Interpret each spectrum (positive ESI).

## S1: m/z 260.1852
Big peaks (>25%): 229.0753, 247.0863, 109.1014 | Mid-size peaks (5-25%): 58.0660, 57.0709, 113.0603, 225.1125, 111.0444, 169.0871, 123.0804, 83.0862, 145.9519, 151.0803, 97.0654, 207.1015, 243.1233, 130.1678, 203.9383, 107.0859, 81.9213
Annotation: Ion formula probably C13H26NO4+. A better scan would help confirm this. Some main peaks are unassigned, so the spectrum may be mixed. It comes off at 548 s. CE 30.

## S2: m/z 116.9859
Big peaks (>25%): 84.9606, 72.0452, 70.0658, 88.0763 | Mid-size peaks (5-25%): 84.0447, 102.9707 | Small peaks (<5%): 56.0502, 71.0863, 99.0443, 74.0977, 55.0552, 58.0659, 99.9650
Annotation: Neutral losses: CH4O to 84.9606. It comes off at 548 s. CE 30.

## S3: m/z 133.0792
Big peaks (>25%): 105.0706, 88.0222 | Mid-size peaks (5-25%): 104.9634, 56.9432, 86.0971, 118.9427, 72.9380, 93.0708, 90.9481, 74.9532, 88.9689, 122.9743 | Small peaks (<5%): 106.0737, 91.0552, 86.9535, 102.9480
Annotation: Neutral losses: C2H7N to 88.0222. Assigned ions: 88.0222 C3H6NS+, 86.0971 C5H12N+. Ion formula probably C5H13N2S+. Some main peaks are unassigned, so the spectrum may be mixed. It comes off at 549 s. CE 30.

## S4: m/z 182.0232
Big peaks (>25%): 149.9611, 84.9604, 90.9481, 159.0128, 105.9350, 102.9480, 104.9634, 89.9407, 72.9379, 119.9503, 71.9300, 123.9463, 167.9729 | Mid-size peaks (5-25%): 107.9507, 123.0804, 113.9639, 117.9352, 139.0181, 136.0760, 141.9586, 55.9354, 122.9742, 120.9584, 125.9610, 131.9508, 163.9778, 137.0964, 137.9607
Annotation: Reads as inorganic or metal-containing ion. (p = 0.80). It comes off at 549 s. CE 30.

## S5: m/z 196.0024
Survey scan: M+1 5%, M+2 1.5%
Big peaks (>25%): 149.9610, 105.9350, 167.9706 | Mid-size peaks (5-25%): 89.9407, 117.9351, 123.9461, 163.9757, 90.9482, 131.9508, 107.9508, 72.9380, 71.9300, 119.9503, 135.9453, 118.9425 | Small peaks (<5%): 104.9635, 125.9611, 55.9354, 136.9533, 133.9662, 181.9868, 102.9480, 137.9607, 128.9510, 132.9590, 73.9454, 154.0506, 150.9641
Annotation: Reads as inorganic or metal-containing ion. (p = 0.80). It comes off at 550 s. CE 30.

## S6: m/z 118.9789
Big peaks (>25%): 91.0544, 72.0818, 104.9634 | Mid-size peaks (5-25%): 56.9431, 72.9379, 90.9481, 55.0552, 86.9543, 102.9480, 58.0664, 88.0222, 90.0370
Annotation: Reads as inorganic or metal-containing ion. A better scan would help confirm this. (p = 0.78). It comes off at 550 s. CE 30.

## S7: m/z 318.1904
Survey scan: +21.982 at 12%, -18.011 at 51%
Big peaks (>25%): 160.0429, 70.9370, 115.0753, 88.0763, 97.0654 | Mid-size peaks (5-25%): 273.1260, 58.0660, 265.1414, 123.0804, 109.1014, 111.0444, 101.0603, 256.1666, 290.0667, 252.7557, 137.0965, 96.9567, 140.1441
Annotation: Ion formula probably C15H28NO6+. A better scan would help confirm this. It comes off at 550 s. CE 30.

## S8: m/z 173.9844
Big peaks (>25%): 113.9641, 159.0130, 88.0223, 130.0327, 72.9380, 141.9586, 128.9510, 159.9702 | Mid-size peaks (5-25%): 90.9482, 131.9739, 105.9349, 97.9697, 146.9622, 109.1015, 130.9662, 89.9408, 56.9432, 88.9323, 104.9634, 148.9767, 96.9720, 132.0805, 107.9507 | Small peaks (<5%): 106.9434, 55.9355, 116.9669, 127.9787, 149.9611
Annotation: Reads as inorganic or metal-containing ion. (p = 0.80). It comes off at 551 s. CE 30.

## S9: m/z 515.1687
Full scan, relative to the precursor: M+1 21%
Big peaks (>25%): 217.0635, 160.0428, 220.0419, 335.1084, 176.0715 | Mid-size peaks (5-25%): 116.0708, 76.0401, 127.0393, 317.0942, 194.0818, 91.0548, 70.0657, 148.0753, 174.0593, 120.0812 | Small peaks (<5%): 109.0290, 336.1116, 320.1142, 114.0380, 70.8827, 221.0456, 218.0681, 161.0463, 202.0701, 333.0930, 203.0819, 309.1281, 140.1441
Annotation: Neutral losses: C6H12O6 to 335.1084. Small ions: 127.0393 C6H7O3+, 116.0708 C5H10NO2+, 91.0548 C7H7+, 76.0401 C2H6NO2+, 70.0657 C4H8N+. It comes off at 551 s. CE 30.

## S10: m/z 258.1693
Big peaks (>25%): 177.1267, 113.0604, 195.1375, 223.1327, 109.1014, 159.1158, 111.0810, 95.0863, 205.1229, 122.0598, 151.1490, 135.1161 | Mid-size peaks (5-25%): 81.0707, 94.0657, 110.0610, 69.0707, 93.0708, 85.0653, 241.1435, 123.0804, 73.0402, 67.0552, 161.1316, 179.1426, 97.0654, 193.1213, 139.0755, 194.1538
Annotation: Neutral losses: NH3 to 241.1435, H2O + NH3 to 223.1327, CH2O2 + H2O to 194.1538. Fragments: 223.1327 C13H19O3+, 113.0604 C6H9O2+. Composition C13H24NO4+; not identified further. (p = 0.93). It comes off at 551 s. CE 30.

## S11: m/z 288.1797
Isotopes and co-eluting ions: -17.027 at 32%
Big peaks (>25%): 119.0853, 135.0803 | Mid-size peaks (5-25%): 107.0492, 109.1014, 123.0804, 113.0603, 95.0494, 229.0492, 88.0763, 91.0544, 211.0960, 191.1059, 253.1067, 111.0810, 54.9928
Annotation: Assigned ions: 135.0803 C9H11O+, 123.0804 C8H11O+, 119.0853 C9H11+, 113.0603 C6H9O2+, 109.1014 C8H13+, 107.0492 C7H7O+. Likely formula C14H22O5 ([M+NH4]+, ion C14H26NO5+). (p = 0.83). It comes off at 552 s. CE 30.

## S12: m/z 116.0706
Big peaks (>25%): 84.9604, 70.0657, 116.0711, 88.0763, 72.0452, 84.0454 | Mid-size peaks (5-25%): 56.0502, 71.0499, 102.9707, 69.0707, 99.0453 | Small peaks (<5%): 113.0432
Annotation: Neutral losses: CO to 88.0763, CH4O to 84.0454, CH2O2 to 70.0657, C2H4O2 to 56.0502. Peaks explained: 88.0763 C4H10NO+, 84.0454 C4H6NO+, 72.0452 C3H6NO+, 70.0657 C4H8N+. Likely formula C5H9NO2 ([M+H]+, ion C5H10NO2+). (p = 0.77). It comes off at 552 s. CE 30.

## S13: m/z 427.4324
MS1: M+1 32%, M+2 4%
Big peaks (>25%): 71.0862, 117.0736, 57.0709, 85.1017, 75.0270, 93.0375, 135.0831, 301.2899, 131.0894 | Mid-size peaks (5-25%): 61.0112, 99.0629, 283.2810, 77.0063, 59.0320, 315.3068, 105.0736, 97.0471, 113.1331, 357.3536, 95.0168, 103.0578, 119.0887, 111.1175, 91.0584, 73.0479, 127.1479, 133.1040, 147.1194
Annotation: Small ions: 113.1331 C8H17+, 111.1175 C8H15+, 85.1017 C6H13+, 71.0862 C5H11+. It comes off at 552 s. CE 30.

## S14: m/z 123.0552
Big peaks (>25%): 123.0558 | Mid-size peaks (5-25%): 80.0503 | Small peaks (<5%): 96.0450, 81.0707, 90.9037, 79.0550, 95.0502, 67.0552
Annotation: Neutral losses: HCN to 96.0450, HNCO to 80.0503. Peaks explained: 96.0450 C5H6NO+, 80.0503 C5H6N+. [M+H]+ of C6H6N2O; probably Nicotinamide, NC(=O)c1cccnc1 or a near isomer. (p = 0.73). It comes off at 552 s. CE 30.
Possible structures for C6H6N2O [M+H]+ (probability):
Nicotinamide, NC(=O)c1cccnc1: 0.44
Isonicotinamide, NC(=O)c1ccncc1: 0.05
none of these: 0.51

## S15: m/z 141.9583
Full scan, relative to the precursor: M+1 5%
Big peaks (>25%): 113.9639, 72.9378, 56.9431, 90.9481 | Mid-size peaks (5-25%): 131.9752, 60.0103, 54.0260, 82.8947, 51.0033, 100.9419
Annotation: Reads as inorganic or metal-containing ion. (p = 0.80). It comes off at 552 s. CE 30.

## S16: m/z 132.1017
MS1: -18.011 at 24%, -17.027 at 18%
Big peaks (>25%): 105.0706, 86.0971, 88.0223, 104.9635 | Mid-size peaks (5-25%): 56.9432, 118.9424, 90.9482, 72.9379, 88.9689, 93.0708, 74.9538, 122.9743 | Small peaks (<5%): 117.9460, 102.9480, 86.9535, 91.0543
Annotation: Neutral losses: CH2O2 to 86.0971. Composition C6H14NO2+; not identified further. Some main peaks are unassigned, so the spectrum may be mixed. It comes off at 553 s. CE 30.

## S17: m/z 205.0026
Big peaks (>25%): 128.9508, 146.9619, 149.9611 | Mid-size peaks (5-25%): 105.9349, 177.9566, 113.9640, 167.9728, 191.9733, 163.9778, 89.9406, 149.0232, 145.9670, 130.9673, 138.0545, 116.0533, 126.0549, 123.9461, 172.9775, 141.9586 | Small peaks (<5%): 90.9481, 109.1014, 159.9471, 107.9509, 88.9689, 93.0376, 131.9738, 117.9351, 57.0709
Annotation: Reads as inorganic or metal-containing ion. (p = 0.80). It comes off at 555 s. CE 30.

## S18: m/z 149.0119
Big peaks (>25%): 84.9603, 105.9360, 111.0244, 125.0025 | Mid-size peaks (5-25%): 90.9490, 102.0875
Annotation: Reads as inorganic or metal-containing ion. A better scan would help confirm this. (p = 0.78). It comes off at 555 s. CE 30.

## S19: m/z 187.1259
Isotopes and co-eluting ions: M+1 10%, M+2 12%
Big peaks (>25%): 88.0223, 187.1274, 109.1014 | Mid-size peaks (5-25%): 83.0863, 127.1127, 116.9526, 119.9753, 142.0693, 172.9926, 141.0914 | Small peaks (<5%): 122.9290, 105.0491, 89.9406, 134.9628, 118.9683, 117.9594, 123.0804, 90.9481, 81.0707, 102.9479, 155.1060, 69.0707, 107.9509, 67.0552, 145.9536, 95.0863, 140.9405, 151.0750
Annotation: Peaks explained: 109.1014 C8H13+, 88.0223 C3H6NS+, 83.0863 C6H11+. [M+H]+ of C9H18N2S; best candidate, uncertain: 3-cyclohexyl-1,1-dimethylthiourea, CN(C)C(=S)NC1CCCCC1. (p = 0.59). It comes off at 555 s. CE 30.
Possible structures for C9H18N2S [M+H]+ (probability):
3-cyclohexyl-1,1-dimethylthiourea, CN(C)C(=S)NC1CCCCC1: 0.59
none of these: 0.41

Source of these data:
Organism or sample type: Homo sapiens
MS platform: Agilent 6545 QTOF
Genotype: KDM2B knockdown (shKDM2B)
Strain: MDA-MB-231
Material: breast cancer cells
Extract: 80% methanol
Sample: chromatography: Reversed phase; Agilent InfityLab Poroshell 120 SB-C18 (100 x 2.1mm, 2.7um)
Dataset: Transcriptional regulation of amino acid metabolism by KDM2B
